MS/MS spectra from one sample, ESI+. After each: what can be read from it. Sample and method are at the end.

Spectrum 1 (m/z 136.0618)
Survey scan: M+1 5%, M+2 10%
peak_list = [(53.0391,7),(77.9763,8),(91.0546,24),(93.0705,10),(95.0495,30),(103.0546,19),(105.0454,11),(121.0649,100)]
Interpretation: The ion is C5H6N5+. This scan alone may not settle the call. Much of the strong signal is not assigned to this ion. Retention 12.8 min. Collision energy 53.

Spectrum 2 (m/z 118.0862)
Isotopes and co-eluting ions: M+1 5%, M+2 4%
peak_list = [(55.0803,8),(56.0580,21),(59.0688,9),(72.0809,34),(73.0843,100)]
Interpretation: The ion is C5H12NO2+. Much of the strong signal is not assigned to this ion. Retention 13.2 min. Collision energy 53.

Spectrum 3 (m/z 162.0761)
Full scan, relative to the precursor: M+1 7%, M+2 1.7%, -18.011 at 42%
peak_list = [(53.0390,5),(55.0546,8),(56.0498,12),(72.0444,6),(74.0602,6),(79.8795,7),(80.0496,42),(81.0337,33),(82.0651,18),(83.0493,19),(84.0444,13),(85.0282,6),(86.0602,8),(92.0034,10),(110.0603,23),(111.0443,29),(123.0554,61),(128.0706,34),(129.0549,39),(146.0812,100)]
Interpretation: The ion is C6H12NO4+. This scan alone may not settle the call. Retention 12.5 min. Collision energy 53.

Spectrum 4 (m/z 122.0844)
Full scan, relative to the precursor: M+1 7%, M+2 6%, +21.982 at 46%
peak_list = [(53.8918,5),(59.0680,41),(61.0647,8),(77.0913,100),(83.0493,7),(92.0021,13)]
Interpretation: Unassigned. Retention 12.5 min. Collision energy 53.

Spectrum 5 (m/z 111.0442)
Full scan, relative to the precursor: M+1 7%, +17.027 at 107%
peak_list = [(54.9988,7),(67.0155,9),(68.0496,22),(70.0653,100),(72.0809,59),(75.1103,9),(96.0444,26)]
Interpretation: Not annotated. Retention 12.6 min. Collision energy 53.

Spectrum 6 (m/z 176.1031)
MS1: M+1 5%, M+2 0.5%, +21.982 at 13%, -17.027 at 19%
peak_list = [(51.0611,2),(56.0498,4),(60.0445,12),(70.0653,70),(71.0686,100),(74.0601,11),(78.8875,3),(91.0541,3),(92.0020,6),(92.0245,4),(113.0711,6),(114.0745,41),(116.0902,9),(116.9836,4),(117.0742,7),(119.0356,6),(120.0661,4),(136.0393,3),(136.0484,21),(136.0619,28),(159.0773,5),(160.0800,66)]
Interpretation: The ion is C6H14N3O3+. Much of the strong signal is not assigned to this ion. Retention 12.6 min. Collision energy 53.

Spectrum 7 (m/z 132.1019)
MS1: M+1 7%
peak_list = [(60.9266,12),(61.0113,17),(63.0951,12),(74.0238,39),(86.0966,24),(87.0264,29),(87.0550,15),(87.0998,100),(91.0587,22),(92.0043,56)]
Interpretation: Likely formula C6H13NO2 ([M+H]+, ion C6H14NO2+). Much of the strong signal is not assigned to this ion. Retention 12.5 min. Collision energy 53.

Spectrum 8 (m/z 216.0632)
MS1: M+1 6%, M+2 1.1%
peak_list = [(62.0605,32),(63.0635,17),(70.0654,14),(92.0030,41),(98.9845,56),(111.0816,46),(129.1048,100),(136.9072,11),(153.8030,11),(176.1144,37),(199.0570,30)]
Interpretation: Ion formula probably C5H15NO6P+. Much of the strong signal is not assigned to this ion. Retention 12.7 min. Collision energy 53.

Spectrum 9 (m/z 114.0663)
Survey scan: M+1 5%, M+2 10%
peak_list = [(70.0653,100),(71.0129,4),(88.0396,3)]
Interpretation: Likely formula C4H7N3O ([M+H]+, ion C4H8N3O+). Retention 12.7 min. Collision energy 53.

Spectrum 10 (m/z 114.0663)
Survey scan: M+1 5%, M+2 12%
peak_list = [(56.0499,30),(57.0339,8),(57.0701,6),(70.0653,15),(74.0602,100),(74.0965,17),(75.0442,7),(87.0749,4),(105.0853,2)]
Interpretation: The ion is C4H8N3O+. This scan alone may not settle the call. Retention 12.6 min. Collision energy 53.
Peak formulas, by exact mass: 56.0499 C3H6N+ (loss of CH2N2O); 57.0339 C3H5O+ (loss of CH3N3); 74.0602 C3H8NO+ (loss of CN2)

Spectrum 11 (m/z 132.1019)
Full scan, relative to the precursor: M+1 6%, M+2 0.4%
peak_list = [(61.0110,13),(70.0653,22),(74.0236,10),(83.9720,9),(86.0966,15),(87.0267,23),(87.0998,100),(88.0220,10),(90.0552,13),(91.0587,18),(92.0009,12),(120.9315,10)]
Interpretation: Likely formula C6H13NO2 ([M+H]+, ion C6H14NO2+). Much of the strong signal is not assigned to this ion. Retention 12.9 min. Collision energy 53.

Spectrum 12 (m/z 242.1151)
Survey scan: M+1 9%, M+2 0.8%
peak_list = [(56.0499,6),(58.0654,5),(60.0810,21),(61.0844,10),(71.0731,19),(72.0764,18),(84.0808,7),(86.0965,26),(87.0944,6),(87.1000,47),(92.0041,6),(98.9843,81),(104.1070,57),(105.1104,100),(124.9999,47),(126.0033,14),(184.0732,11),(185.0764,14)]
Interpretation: The ion is C8H21NO5P+. Retention 12.7 min. Collision energy 53.
Chance of each structure: C[N+](C)(C)CCOP(=O)(O)OCCCO as [M]+ 30%; CC(O)COP(=O)([O-])OCC[N+](C)(C)C as [M+H]+ (in silico) 9%; other 61%
Peak formulas, by exact mass: 56.0499 C3H6N+; 58.0654 C3H8N+; 60.0810 C3H10N+; 84.0808 C5H10N+; 86.0965 C5H12N+; 98.9843 H4O4P+; 104.1070 C5H14NO+; 124.9999 C2H6O4P+; 184.0732 C5H15NO4P+ (loss of C3H6O)

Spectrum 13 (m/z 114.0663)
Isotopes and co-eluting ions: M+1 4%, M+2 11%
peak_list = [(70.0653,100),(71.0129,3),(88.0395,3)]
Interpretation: The ion is C4H8N3O+. Retention 12.3 min. Collision energy 53.

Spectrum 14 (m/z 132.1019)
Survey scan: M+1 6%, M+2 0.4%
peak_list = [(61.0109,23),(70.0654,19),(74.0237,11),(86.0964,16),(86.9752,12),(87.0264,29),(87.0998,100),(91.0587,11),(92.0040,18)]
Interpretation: Likely formula C6H13NO2 ([M+H]+, ion C6H14NO2+). Much of the strong signal is not assigned to this ion. Retention 13.3 min. Collision energy 53.

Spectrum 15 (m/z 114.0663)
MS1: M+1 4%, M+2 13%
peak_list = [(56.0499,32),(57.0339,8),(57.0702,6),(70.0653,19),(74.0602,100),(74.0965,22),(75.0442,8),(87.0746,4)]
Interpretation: The ion is C4H8N3O+. This scan alone may not settle the call. Retention 12.9 min. Collision energy 53.
Peak formulas, by exact mass: 56.0499 C3H6N+ (loss of CH2N2O); 57.0339 C3H5O+ (loss of CH3N3); 74.0602 C3H8NO+ (loss of CN2)

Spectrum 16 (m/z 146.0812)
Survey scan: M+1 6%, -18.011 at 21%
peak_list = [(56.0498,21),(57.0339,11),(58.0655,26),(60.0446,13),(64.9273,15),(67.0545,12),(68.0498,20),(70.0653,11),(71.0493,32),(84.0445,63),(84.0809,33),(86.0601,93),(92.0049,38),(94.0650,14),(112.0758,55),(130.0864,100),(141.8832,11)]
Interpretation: The ion is C6H12NO3+. Retention 12.8 min. Collision energy 53.
Peak formulas, by exact mass: 56.0498 C3H6N+ (loss of C3H6O3); 57.0339 C3H5O+ (loss of C3H7NO2); 58.0655 C3H8N+ (loss of C3H4O3); 60.0446 C2H6NO+ (loss of C4H6O2); 67.0545 C5H7+ (loss of CH5NO3); 68.0498 C4H6N+ (loss of C2H6O3); 70.0653 C4H8N+ (loss of C2H4O3); 71.0493 C4H7O+ (loss of C2H5NO2); 84.0445 C4H6NO+ (loss of C2H6O2); 84.0809 C5H10N+ (loss of CH2O3); 86.0601 C4H8NO+ (loss of C2H4O2)

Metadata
Species: Mus musculus
Instrument: Thermo Q Exactive Orbitrap
Sample metadata: time: 4 h after injection; treatment: vehicle (saline); material: duodenum intestinal content; sample source: Intestinal content; chromatography: HILIC; Merck SeQuant ZIC-HILIC (150 x 2.1 mm, 5 µm); treatment group: Vehicle
Study: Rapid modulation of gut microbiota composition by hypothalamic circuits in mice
